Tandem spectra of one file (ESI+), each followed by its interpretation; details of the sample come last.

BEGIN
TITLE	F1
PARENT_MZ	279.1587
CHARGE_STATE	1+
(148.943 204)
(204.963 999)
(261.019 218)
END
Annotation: Tentative composition C16H23O4+. This scan alone may not settle the call. Some main peaks are unassigned, so the spectrum may be mixed. Eluted at 0.9 min.

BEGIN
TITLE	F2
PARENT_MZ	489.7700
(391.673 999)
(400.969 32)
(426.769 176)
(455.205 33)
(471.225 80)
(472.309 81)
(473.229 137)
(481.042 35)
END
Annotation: Reads as inorganic or metal-containing ion. This scan alone may not settle the call. Estimated probability 0.78. Eluted at 0.7 min.

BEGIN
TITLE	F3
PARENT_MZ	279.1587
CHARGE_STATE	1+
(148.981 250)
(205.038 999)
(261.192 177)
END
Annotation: Ion formula C16H23O4+; adduct and structure open. This scan alone may not settle the call. Some main peaks are unassigned, so the spectrum may be mixed. Eluted at 0.5 min.

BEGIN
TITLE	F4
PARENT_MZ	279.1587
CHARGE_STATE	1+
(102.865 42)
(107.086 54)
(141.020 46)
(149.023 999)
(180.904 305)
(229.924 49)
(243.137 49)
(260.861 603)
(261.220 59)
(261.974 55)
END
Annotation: C16H23O4+; most likely C16H22O4 as [M+H]+. No structure assigned. Estimated probability 0.85. Eluted at 0.9 min.
Possible structures for C16H22O4 [M+H]+ (probability): Dibutyl phthalate, CCCCOC(=O)c1ccccc1C(=O)OCCCC: 30% | MEHP, CCCCC(CC)COC(=O)c1ccccc1C(=O)O: 11% | Diisobutyl phthalate, CC(C)COC(=O)c1ccccc1C(=O)OCC(C)C: 10% | Octyl hydrogen phthalate, CCCCCCCCOC(=O)c1ccccc1C(=O)O: 6% | something else: 43%
Peak formulas, by exact mass: 107.086 = C8H11+ (C8H12O4 lost) | 149.023 = C8H5O3+ (C8H18O lost) | 243.137 = C16H19O2+ (2 H2O lost)

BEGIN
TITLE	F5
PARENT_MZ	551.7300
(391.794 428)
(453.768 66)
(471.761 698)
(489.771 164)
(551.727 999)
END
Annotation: Reads as inorganic or metal-containing ion. Estimated probability 0.80. Eluted at 0.6 min.

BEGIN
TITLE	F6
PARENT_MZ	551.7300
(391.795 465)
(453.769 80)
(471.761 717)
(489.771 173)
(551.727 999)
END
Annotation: Reads as inorganic or metal-containing ion. Estimated probability 0.80. Eluted at 0.4 min.

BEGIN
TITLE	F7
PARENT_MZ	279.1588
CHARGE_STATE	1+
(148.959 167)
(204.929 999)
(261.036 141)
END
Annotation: Ion formula C16H23O4+; adduct and structure open. This scan alone may not settle the call. Some main peaks are unassigned, so the spectrum may be mixed. Eluted at 0.2 min.

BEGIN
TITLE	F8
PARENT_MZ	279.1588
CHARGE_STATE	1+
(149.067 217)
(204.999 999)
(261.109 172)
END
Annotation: Ion formula C16H23O4+; adduct and structure open. This scan alone may not settle the call. Some main peaks are unassigned, so the spectrum may be mixed. Eluted at 0.7 min.

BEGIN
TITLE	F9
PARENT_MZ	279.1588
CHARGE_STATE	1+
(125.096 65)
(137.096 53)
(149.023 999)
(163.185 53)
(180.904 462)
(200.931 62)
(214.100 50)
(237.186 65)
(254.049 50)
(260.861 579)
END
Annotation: Ion formula C16H23O4+; adduct and structure open. This scan alone may not settle the call. Eluted at 0.1 min.

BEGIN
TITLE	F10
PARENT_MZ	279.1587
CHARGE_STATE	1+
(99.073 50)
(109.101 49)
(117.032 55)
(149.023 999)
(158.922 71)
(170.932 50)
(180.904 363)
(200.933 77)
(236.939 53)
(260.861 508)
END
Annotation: C16H23O4+; most likely C16H22O4 as [M+H]+. No structure assigned. Class: Benzene and substituted derivatives. This scan alone may not settle the call. Estimated probability 0.86. Eluted at 0.5 min.
Possible structures for C16H22O4 [M+H]+ (probability): Dibutyl phthalate, CCCCOC(=O)c1ccccc1C(=O)OCCCC: 30% | Diisobutyl phthalate, CC(C)COC(=O)c1ccccc1C(=O)OCC(C)C: 7% | MEHP, CCCCC(CC)COC(=O)c1ccccc1C(=O)O: 4% | Octyl hydrogen phthalate, CCCCCCCCOC(=O)c1ccccc1C(=O)O: 4% | something else: 55%
Peak formulas, by exact mass: 109.101 = C8H13+ (C8H10O4 lost) | 117.032 = C8H5O+ (C8H18O3 lost) | 149.023 = C8H5O3+ (C8H18O lost)

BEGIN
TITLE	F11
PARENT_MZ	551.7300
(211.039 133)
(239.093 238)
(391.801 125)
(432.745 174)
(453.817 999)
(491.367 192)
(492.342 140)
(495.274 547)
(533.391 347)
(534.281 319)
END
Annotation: Reads as inorganic or metal-containing ion. This scan alone may not settle the call. Estimated probability 0.78. Eluted at 0.4 min.

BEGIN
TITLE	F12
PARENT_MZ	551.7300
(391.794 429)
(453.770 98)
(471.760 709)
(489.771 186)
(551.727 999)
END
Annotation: Reads as inorganic or metal-containing ion. Estimated probability 0.80. Eluted at 0.2 min.

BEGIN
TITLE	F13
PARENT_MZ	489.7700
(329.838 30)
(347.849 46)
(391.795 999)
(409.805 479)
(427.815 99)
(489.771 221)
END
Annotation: Reads as inorganic or metal-containing ion. Estimated probability 0.80. Eluted at 0.6 min.

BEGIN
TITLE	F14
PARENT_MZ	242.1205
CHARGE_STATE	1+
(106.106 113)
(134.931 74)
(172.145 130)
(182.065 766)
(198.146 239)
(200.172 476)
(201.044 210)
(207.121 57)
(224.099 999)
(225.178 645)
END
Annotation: Tentative composition C12H20NO2S+. This scan alone may not settle the call. Some main peaks are unassigned, so the spectrum may be mixed. Eluted at 0.3 min.

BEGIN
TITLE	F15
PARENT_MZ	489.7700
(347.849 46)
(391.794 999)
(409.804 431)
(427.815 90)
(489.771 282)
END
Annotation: Reads as inorganic or metal-containing ion. Estimated probability 0.80. Eluted at 0.1 min.

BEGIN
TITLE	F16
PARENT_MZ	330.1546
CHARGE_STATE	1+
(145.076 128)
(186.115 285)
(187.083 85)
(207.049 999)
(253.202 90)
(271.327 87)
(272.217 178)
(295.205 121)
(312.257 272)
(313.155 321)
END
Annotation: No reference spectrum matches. Formula: undetermined. Low-mass fragments fit 145.076 C9H9N2+. Eluted at 0.6 min.

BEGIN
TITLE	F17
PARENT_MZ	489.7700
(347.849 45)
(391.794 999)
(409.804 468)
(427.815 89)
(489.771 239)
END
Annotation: Reads as inorganic or metal-containing ion. Estimated probability 0.80. Eluted at 0.3 min.

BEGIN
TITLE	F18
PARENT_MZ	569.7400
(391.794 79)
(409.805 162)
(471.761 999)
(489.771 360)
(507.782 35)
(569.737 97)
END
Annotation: Reads as inorganic or metal-containing ion. Estimated probability 0.80. Eluted at 0.1 min.

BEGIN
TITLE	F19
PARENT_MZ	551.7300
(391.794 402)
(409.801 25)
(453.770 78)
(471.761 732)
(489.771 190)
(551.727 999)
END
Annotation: Reads as inorganic or metal-containing ion. Estimated probability 0.80. Eluted at 0.8 min.

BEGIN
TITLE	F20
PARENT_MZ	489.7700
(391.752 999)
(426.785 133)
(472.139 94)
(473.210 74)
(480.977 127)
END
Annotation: Reads as inorganic or metal-containing ion. This scan alone may not settle the call. Estimated probability 0.78. Eluted at 0.9 min.

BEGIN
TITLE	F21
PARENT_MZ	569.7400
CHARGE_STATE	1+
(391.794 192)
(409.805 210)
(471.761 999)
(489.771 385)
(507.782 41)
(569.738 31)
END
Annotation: Reads as inorganic or metal-containing ion. Estimated probability 0.80. Eluted at 0.4 min.

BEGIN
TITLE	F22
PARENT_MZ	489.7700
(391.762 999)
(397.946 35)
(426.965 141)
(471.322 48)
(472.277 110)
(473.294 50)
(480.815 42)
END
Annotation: Reads as inorganic or metal-containing ion. This scan alone may not settle the call. Estimated probability 0.78. Eluted at 0.3 min.

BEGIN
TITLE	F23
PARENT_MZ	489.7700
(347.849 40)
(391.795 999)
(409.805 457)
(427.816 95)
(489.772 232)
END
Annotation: Reads as inorganic or metal-containing ion. Estimated probability 0.80. Eluted at 0.5 min.

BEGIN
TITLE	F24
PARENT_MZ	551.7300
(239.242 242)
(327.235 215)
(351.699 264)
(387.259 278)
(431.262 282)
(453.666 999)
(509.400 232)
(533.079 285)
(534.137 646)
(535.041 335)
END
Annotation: Reads as inorganic or metal-containing ion. This scan alone may not settle the call. Estimated probability 0.78. Eluted at 0.6 min.

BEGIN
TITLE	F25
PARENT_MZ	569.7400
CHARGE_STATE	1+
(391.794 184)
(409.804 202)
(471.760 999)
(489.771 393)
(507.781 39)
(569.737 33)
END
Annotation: Reads as inorganic or metal-containing ion. Estimated probability 0.80. Eluted at 0.8 min.

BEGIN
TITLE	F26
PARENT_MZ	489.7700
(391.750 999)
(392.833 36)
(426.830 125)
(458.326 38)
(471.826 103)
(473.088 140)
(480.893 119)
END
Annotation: Reads as inorganic or metal-containing ion. This scan alone may not settle the call. Estimated probability 0.78. Eluted at 0.5 min.

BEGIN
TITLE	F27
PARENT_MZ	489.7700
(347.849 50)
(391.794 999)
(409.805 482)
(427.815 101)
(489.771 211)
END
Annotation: Reads as inorganic or metal-containing ion. Estimated probability 0.80. Eluted at 0.8 min.

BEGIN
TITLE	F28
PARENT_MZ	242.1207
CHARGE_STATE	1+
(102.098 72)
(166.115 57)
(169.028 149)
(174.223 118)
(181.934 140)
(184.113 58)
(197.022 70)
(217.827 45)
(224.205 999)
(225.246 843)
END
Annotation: Tentative composition C12H20NO2S+. This scan alone may not settle the call. Some main peaks are unassigned, so the spectrum may be mixed. Eluted at 0.9 min.

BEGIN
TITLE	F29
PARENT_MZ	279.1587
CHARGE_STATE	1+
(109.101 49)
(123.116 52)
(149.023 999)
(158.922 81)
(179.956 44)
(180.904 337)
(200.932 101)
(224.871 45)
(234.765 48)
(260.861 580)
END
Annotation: C16H23O4+; most likely C16H22O4 as [M+H]+. No structure assigned. Eluted at 0.3 min.

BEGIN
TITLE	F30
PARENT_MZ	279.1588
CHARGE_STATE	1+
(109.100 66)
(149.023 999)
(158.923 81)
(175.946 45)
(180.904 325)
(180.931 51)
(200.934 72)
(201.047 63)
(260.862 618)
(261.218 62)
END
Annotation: C16H23O4+; most likely C16H22O4 as [M+H]+. No structure assigned. Class: Benzene and substituted derivatives. This scan alone may not settle the call. Estimated probability 0.86. Eluted at 0.7 min.
Possible structures for C16H22O4 [M+H]+ (probability): Dibutyl phthalate, CCCCOC(=O)c1ccccc1C(=O)OCCCC: 30% | Diisobutyl phthalate, CC(C)COC(=O)c1ccccc1C(=O)OCC(C)C: 7% | MEHP, CCCCC(CC)COC(=O)c1ccccc1C(=O)O: 4% | Octyl hydrogen phthalate, CCCCCCCCOC(=O)c1ccccc1C(=O)O: 4% | something else: 55%
Peak formulas, by exact mass: 109.100 = C8H13+ (C8H10O4 lost) | 149.023 = C8H5O3+ (C8H18O lost)

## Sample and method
MS platform: LTQ Velos ETD
Study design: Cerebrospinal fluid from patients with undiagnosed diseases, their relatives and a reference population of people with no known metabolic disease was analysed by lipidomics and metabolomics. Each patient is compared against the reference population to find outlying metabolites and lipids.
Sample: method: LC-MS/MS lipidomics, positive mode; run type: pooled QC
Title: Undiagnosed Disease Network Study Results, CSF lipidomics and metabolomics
